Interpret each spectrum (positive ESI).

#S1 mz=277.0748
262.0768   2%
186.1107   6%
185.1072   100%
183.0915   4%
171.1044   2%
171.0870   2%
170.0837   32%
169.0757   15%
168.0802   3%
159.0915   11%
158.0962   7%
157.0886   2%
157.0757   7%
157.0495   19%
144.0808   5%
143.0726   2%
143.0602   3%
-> Reads as calcium adduct ion (CaC14H13N4+). It comes off at 18.7 min.

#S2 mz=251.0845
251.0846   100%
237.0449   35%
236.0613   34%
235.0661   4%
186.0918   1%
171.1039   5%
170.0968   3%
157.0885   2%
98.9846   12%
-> Composition C12H15N2O2S+; not identified further. It comes off at 21.6 min.

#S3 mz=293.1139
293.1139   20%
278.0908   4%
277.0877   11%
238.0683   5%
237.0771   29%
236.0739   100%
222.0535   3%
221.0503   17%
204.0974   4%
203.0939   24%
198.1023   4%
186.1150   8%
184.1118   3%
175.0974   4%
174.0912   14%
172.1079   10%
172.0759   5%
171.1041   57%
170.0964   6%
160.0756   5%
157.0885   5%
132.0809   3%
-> Tentatively CC=NNS(=O)(=O)c1cccc2c(N(C)C)cccc12 (C14H17N3O2S, [M+H]+). Likely class: Naphthalenes. What was isolated is the M+1 isotope of that ion. It comes off at 16.6 min.

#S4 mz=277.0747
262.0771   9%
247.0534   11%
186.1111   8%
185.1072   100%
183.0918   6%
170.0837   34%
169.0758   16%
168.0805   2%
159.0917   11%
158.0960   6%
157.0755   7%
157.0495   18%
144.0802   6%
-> Reads as calcium adduct ion (CaC14H13N4+). It comes off at 17.7 min.

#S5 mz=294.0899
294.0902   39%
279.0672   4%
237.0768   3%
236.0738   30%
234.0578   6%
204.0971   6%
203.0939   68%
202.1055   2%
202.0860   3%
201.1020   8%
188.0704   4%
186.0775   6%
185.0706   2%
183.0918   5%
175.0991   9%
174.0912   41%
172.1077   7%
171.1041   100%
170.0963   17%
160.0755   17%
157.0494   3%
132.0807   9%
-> Ion C13H16N3O3S+, likely [M+H]+ of C13H15N3O3S; structure open. Likely class: Naphthalenes. It comes off at 19.6 min.
Possible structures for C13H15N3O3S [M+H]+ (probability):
- CN(C)c1cccc2c(S(=O)(=O)NNC=O)cccc12 (in silico): 0.13
- not listed: 0.87

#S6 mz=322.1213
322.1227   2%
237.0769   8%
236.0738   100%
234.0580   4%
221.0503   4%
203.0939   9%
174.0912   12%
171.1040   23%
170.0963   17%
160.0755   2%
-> Ion formula probably C15H20N3O3S+. Likely class: Naphthalenes. It comes off at 18.4 min.

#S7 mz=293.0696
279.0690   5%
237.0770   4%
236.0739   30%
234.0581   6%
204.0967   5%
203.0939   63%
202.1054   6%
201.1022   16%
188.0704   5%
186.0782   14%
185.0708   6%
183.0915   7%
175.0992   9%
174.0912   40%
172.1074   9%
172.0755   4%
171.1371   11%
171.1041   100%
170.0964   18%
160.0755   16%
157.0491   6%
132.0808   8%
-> Ion formula probably C12H13N4O3S+. It comes off at 19.8 min.

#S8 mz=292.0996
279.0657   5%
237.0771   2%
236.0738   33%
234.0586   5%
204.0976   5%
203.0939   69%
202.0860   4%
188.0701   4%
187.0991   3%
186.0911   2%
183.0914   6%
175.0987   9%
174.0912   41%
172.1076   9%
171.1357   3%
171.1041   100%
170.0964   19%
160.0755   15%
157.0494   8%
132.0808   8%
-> Ion formula probably C15H18NO3S+. It comes off at 19.2 min.

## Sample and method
Source given for the study: environmental samples
Method: carbonyl derivatization
Dataset: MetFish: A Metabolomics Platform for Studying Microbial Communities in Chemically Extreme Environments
